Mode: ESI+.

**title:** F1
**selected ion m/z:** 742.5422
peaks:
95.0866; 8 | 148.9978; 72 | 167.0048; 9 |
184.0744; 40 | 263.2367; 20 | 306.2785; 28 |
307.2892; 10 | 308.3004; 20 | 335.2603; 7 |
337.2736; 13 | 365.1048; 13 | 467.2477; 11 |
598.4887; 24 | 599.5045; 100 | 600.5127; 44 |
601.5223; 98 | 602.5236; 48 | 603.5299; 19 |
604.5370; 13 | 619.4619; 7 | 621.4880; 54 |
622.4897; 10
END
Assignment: Ion formula probably C41H77NO8P+. Confidence 0.87. RT = 10.4 min.
Assigned peaks: 95.0866 C7H11+; 184.0744 C5H15NO4P+; 263.2367 C18H31O+; 335.2603 C21H35O3+; 337.2736 C21H37O3+; 599.5045 C39H67O4+ (C2H10NO4P lost); 600.5127 C35H71NO4P+ (C6H6O4 lost); 601.5223 C39H69O4+ (C2H8NO4P lost); 621.4880 C34H70O7P+ (C7H7NO lost)

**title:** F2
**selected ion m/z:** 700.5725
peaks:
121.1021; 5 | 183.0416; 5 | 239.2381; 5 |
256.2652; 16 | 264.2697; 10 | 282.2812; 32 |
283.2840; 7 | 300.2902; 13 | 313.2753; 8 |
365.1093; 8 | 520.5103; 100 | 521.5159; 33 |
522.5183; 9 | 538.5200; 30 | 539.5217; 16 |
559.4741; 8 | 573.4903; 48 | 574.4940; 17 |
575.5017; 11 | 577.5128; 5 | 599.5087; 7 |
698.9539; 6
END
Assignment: A weak lead: HexCer 34:1;O2, C40H77NO8, [M+H]+. Confidence 0.61. RT = 10.3 min.
Assigned peaks: 121.1021 C9H13+; 239.2381 C16H31O+; 256.2652 C16H34NO+; 264.2697 C18H34N+; 282.2812 C18H36NO+; 300.2902 C18H38NO2+; 313.2753 C19H37O3+; 520.5103 C34H66NO2+ (C6H12O6 lost); 538.5200 C34H68NO3+ (C6H10O5 lost); 539.5217 C38H67O+ (C2H11NO7 lost); 573.4903 C37H65O4+ (C3H13NO4 lost); 599.5087 C39H67O4+ (CH11NO4 lost)

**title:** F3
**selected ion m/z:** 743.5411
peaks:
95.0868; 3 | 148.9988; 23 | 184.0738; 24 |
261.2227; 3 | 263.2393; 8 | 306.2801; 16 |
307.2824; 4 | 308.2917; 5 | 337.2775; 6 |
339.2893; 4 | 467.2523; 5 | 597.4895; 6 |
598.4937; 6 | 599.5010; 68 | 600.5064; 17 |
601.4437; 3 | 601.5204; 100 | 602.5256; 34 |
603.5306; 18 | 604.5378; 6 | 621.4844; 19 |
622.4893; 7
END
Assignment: Ion formula probably C41H77NO8P+. The selected precursor is its M+1 isotope peak. Confidence 0.77. RT = 10.1 min

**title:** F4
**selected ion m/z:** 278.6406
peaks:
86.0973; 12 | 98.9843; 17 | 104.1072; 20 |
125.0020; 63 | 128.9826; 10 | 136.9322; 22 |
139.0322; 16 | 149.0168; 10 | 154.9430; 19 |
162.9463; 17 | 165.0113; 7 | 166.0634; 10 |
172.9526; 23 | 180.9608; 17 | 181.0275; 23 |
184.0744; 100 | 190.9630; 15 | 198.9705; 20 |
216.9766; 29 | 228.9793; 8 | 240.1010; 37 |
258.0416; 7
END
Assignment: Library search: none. No confident formula. RT = 6.4 min

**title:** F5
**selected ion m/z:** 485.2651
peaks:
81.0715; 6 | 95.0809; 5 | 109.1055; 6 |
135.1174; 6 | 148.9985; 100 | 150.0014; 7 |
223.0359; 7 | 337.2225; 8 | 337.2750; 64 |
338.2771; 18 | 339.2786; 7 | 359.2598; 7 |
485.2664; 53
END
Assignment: [M+Na]+ of C23H43O7P; a weak lead is CCCCCC=CCC=CCCCCCCCC(=O)OCC(O)COP(=O)(O)OCC or something close to it. Confidence 0.52. RT = 7.5 min.
Ranked candidates for C23H43O7P [M+Na]+: CCCCCC=CCC=CCCCCCCCC(=O)OCC(O)COP(=O)(O)OCC 35%; CCCCCC=CCC=CCCCCCCCC(=O)OCC(O)COP(=O)(OC)OC (in silico) 7%; something else 58%
Assigned peaks: 135.1174 C10H15+; 148.9985 C2H7NaO4P+; 223.0359 C5H13NaO6P+; 337.2750 C21H37O3+ (C2H6NaO4P lost); 485.2664 C23H43NaO7P+ precursor

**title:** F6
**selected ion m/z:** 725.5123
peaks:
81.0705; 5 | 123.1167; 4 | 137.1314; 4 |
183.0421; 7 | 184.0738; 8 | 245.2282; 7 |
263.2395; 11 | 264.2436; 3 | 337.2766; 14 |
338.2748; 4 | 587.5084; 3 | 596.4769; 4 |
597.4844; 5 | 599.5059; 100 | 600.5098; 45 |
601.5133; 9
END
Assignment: C41H74O8P+; most likely C41H73O8P as [M+H]+. No structure assigned. Confidence 0.98. RT = 9.2 min.
Ranked candidates for C41H73O8P [M+H]+: CCCCCC=CCC=CCCCCCCCC(=O)OCC(COP(=O)(O)OCC)OC(=O)CCCCCCCC=CCC=CCCCCC 30%; CCC=CCC=CCC=CCCCCCCCCCC(=O)OC(COC(=O)CCCCCCCC=CCCCCCC)COP(=O)(O)OCC 9%; something else 61%
Assigned peaks: 81.0705 C6H9+; 183.0421 C5H12O5P+; 245.2282 C18H29+; 337.2766 C21H37O3+; 599.5059 C39H67O4+ (C2H7O4P lost)

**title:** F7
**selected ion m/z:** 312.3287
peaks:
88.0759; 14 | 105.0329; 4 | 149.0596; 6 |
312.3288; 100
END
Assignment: C20H42NO+; most likely C20H41NO as [M+H]+. No structure assigned. This scan alone may not settle the call. Confidence 0.86. RT = 9.4 min.
Assigned peaks: 88.0759 C4H10NO+; 312.3288 C20H42NO+ precursor

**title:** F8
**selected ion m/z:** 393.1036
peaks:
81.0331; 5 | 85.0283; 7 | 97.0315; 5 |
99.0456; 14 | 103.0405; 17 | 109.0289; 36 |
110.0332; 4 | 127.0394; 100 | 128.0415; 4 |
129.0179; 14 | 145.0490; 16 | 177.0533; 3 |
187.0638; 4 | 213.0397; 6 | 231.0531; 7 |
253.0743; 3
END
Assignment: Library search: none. No confident formula. Fragments with one fitting formula: 109.0289 C6H5O2+, 85.0283 C4H5O2+. RT = 5.1 min

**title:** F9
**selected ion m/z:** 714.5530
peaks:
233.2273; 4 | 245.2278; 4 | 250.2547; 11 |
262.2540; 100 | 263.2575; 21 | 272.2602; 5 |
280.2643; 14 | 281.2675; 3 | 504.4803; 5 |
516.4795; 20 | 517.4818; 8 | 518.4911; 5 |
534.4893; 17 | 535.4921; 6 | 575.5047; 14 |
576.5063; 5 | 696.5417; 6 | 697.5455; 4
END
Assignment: A weak lead: HexCer 34:2;O3, C40H75NO9, [M+H]+. Confidence 0.53. RT = 9.9 min.
Assigned peaks: 233.2273 C17H29+; 245.2278 C18H29+; 250.2547 C17H32N+; 262.2540 C18H32N+; 272.2602 C16H34NO2+; 280.2643 C18H34NO+; 504.4803 C33H62NO2+; 516.4795 C34H62NO2+ (C6H14O7 lost); 534.4893 C34H64NO3+ (C6H12O6 lost); 575.5047 C37H67O4+ (C3H9NO5 lost); 696.5417 C40H74NO8+ (H2O lost)

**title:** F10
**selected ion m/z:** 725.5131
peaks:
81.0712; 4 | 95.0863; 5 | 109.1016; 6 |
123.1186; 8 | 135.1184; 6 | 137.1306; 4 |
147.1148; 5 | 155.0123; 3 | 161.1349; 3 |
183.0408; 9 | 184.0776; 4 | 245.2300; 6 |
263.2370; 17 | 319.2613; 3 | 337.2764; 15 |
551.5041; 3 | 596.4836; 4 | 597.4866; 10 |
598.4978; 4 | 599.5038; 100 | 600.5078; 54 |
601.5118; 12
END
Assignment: C41H74O8P+; most likely C41H73O8P as [M+H]+. No structure assigned. Confidence 0.98. RT = 8.7 min.
Ranked candidates for C41H73O8P [M+H]+: CCCCCC=CCC=CCCCCCCCC(=O)OCC(COP(=O)(O)OCC)OC(=O)CCCCCCCC=CCC=CCCCCC 30%; CCC=CCC=CCC=CCCCCCCCCCC(=O)OC(COC(=O)CCCCCCCC=CCCCCCC)COP(=O)(O)OCC 9%; something else 61%
Assigned peaks: 95.0863 C7H11+; 109.1016 C8H13+; 263.2370 C18H31O+; 337.2764 C21H37O3+; 599.5038 C39H67O4+ (C2H7O4P lost)

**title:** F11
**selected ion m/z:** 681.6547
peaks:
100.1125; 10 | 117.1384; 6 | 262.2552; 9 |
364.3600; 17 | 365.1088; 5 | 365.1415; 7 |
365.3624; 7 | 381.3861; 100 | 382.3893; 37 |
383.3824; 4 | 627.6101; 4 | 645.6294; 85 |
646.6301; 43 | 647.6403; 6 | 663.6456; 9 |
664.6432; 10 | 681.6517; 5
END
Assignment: [M+H]+ of C42H84N2O4; a weak lead is CCCCCCC(O)CCCCCCCCCCC(=O)NCCCCCCNC(=O)CCCCCCCCCCC(O)CCCCCC or something close to it. Confidence 0.51. RT = 9.7 min.
Ranked candidates for C42H84N2O4 [M+H]+: CCCCCCC(O)CCCCCCCCCCC(=O)NCCCCCCNC(=O)CCCCCCCCCCC(O)CCCCCC 51%; CCCCCCCCC(O)CCCCCCCCC(=O)NCCCCCCNC(=O)CCCCCCCCC(O)CCCCCCCC 4%; something else 45%
Assigned peaks: 100.1125 C6H14N+; 117.1384 C6H17N2+; 262.2552 C18H32N+; 364.3600 C24H46NO+; 381.3861 C24H49N2O+; 645.6294 C42H81N2O2+ (2 H2O lost); 663.6456 C42H83N2O3+ (H2O lost); 681.6517 C42H85N2O4+ precursor

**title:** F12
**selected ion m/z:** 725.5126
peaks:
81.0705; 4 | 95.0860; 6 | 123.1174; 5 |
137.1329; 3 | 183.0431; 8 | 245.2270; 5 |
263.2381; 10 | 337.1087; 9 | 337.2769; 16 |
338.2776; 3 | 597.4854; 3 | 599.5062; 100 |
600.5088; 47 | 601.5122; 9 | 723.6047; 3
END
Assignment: C41H74O8P+; most likely C41H73O8P as [M+H]+. No structure assigned. Confidence 0.98. RT = 9.8 min.
Ranked candidates for C41H73O8P [M+H]+: CCCCCC=CCC=CCCCCCCCC(=O)OCC(COP(=O)(O)OCC)OC(=O)CCCCCCCC=CCC=CCCCCC 30%; CCC=CCC=CCC=CCCCCCCCCCC(=O)OC(COC(=O)CCCCCCCC=CCCCCCC)COP(=O)(O)OCC 9%; something else 61%
Assigned peaks: 81.0705 C6H9+; 95.0860 C7H11+; 123.1174 C9H15+; 183.0431 C5H12O5P+; 245.2270 C18H29+; 263.2381 C18H31O+; 337.2769 C21H37O3+; 599.5062 C39H67O4+ (C2H7O4P lost)

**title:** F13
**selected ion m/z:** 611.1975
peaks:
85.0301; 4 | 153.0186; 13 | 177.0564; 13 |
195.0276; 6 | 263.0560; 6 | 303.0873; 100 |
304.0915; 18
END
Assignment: [M+H]+ of C28H34O15; a weak lead is Hesperidin, COc1ccc(C2CC(=O)c3c(O)cc(OC4OC(COC5OC(C)C(O)C(O)C5O)C(O)C(O)C4O)cc3O2)cc1O or something close to it. Likely class: Flavonoids. Confidence 0.52. RT = 5.2 min.
Ranked candidates for C28H34O15 [M+H]+: Hesperidin, COc1ccc(C2CC(=O)c3c(O)cc(OC4OC(COC5OC(C)C(O)C(O)C5O)C(O)C(O)C4O)cc3O2)cc1O 52%; Neohesperidin, COc1ccc(C2CC(=O)c3c(O)cc(OC4OC(CO)C(O)C(O)C4OC4OC(C)C(O)C(O)C4O)cc3O2)cc1O 15%; something else 33%
Assigned peaks: 153.0186 C7H5O4+; 263.0560 C13H11O6+; 303.0873 C16H15O6+

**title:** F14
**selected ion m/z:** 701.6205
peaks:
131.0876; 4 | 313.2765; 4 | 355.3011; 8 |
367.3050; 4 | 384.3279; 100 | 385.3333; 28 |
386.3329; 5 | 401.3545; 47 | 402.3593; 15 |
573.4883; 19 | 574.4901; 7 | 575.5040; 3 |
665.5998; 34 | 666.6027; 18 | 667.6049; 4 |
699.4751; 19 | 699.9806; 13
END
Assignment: Ion formula probably C44H81N2O4+. Confidence 0.67. RT = 9.6 min.
Ranked candidates for C44H80N2O4 [M+H]+: CCCCCCC(O)CCCCCCCCCCC(=O)NCc1cccc(CNC(=O)CCCCCCCCCCC(O)CCCCCC)c1 28%; CCCCCCC(O)CCCCCCCCCCC(=O)NCc1ccc(CNC(=O)CCCCCCCCCCC(O)CCCCCC)cc1 17%; CCCCCCCC(O)CCCCCCCCCC(=O)NCc1cccc(CNC(=O)CCCCCCCCCC(O)CCCCCCC)c1 3%; something else 52%
Assigned peaks: 355.3011 C25H39O+; 384.3279 C26H42NO+; 401.3545 C26H45N2O+; 573.4883 C37H65O4+ (C7H16N2 lost); 665.5998 C44H77N2O2+ (2 H2O lost)

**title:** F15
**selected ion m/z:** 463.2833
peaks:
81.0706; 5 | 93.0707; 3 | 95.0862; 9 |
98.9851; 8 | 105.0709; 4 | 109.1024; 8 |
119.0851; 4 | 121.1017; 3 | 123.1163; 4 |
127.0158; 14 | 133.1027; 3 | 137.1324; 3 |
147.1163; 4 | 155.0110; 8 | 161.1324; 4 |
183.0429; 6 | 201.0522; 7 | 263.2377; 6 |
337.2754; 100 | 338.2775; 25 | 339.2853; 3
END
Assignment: [M+H]+ of C23H43O7P; a weak lead is CCCCCC=CCC=CCCCCCCCC(=O)OCC(O)COP(=O)(O)OCC or something close to it. Confidence 0.53. RT = 7.5 min.
Ranked candidates for C23H43O7P [M+H]+: CCCCCC=CCC=CCCCCCCCC(=O)OCC(O)COP(=O)(O)OCC 41%; CCCCCC=CCC=CCCCCCCCC(=O)OC(CO)COP(=O)(O)OCC (in silico) 5%; something else 54%
Assigned peaks: 81.0706 C6H9+; 95.0862 C7H11+; 98.9851 H4O4P+; 109.1024 C8H13+; 127.0158 C2H8O4P+; 155.0110 C3H8O5P+; 161.1324 C12H17+; 183.0429 C5H12O5P+; 201.0522 C5H14O6P+; 263.2377 C18H31O+; 337.2754 C21H37O3+ (C2H7O4P lost)

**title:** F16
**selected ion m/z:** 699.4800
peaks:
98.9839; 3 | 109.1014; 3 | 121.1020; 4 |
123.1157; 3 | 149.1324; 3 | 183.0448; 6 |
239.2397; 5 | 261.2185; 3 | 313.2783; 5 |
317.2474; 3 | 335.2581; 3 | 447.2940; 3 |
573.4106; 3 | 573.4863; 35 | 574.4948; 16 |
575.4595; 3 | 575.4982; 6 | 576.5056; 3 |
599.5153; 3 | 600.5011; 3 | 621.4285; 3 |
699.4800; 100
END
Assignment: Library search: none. No confident formula. Fragments with one fitting formula: 149.1324 C11H17+, 121.1020 C9H13+, 109.1014 C8H13+. RT = 9.5 min

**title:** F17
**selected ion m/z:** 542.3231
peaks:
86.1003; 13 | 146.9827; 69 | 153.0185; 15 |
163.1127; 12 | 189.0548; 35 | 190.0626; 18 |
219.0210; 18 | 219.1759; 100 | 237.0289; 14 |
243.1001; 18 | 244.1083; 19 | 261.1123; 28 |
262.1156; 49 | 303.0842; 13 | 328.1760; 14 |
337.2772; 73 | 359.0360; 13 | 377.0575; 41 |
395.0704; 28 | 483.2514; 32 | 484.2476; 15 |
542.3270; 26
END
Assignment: A weak lead: LPC 18:2, C26H50NO7P, [M+Na]+. Confidence 0.55. RT = 6.7 min.
Assigned peaks: 146.9827 C2H5NaO4P+; 153.0185 C7H5O4+; 163.1127 C11H15O+; 189.0548 C11H9O3+; 219.1759 C15H23O+; 244.1083 C9H20NNaO3P+; 261.1123 C15H17O4+; 337.2772 C24H35N+•; 483.2514 C23H41NaO7P+ (C3H9N lost); 484.2476 C22H40NNaO7P+ (C4H10 lost); 542.3270 C26H50NNaO7P+ precursor

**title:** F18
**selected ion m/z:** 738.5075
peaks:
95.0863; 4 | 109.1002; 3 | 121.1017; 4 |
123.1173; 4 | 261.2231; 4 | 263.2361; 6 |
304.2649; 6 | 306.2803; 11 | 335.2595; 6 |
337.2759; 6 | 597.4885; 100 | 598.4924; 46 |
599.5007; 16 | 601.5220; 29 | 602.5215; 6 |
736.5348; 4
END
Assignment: Likely the lipid PE 34:2 (C39H74NO8P, [M+Na]+). Another ion of the same compound would help confirm this. Confidence 0.85. RT = 10.1 min.
Assigned peaks: 263.2361 C16H32NaO+; 304.2649 C20H34NO+; 306.2803 C20H36NO+; 335.2595 C21H35O3+; 337.2759 C21H37O3+; 599.5007 C37H68NaO4+ (C2H6NO4P lost)

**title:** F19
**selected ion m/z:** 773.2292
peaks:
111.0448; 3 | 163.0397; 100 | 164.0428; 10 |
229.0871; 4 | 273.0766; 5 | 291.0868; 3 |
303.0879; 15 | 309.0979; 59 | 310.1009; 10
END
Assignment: [M+H]+ of C37H40O18; a weak lead is COc1ccc(C2CC(=O)c3c(O)cc(OC4OC(COC5OC(C)C(O)C(O)C5O)C(O)C(OC(=O)C=Cc5ccc(O)c(O)c5)C4O)cc3O2)cc1O or something close to it. Confidence 0.51. RT = 4.6 min.
Assigned peaks: 163.0397 C9H7O3+; 229.0871 C14H13O3+; 273.0766 C15H13O5+; 303.0879 C16H15O6+; 309.0979 C15H17O7+

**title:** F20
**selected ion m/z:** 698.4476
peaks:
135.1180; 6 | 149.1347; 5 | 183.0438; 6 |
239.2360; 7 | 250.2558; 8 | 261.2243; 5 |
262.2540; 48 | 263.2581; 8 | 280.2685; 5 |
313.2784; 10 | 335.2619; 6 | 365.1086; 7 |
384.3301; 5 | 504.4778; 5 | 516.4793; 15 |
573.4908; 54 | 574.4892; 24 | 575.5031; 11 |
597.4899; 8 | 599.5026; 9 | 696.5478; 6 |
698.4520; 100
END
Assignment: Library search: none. No confident formula. Fragments with one fitting formula: 135.1180 C10H15+. RT = 10.0 min

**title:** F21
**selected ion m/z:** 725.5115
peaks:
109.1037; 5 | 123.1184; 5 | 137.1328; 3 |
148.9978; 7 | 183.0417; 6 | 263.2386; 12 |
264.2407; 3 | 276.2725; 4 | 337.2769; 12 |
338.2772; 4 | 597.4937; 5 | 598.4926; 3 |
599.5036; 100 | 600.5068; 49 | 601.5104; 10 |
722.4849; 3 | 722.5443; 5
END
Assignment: C41H74O8P+; most likely C41H73O8P as [M+H]+. No structure assigned. Confidence 0.97. RT = 10.2 min.
Ranked candidates for C41H73O8P [M+H]+: CCCCCC=CCC=CCCCCCCCC(=O)OCC(COP(=O)(O)OCC)OC(=O)CCCCCCCC=CCC=CCCCCC 30%; CCC=CCC=CCC=CCCCCCCCCCC(=O)OC(COC(=O)CCCCCCCC=CCCCCCC)COP(=O)(O)OCC 9%; something else 61%
Assigned peaks: 183.0417 C5H12O5P+; 263.2386 C18H31O+; 337.2769 C21H37O3+; 599.5036 C39H67O4+ (C2H7O4P lost)

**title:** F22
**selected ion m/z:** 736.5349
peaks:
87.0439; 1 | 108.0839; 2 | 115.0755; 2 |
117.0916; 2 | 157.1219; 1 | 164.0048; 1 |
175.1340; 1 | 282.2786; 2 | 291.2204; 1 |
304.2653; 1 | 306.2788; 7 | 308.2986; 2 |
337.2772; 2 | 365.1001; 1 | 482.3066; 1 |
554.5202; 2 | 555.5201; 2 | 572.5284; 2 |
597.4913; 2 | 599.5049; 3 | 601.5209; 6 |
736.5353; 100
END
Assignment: Ion formula probably C40H75NNaO9+. This scan alone may not settle the call. Confidence 0.78. RT = 10.0 min.
Assigned peaks: 87.0439 C4H7O2+; 115.0755 C6H11O2+; 117.0916 C6H13O2+; 157.1219 C9H17O2+; 175.1340 C9H19O3+; 291.2204 C18H29NO2+•; 304.2653 C20H34NO+; 337.2772 C24H35N+•; 572.5284 C34H70NO5+ (C6H5NaO4 lost); 597.4913 C39H65O4+ (CH10NNaO5 lost); 736.5353 C40H75NNaO9+ precursor

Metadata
Source given for the study: food metagenome
Acquired on: maXis
Study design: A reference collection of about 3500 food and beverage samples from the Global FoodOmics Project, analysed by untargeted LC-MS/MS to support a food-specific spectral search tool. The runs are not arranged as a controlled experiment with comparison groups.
Extract: ethanol
Method: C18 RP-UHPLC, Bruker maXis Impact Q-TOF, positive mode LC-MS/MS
Material: food and beverage
Dataset: Global Foodomics dataset 3500
Accession: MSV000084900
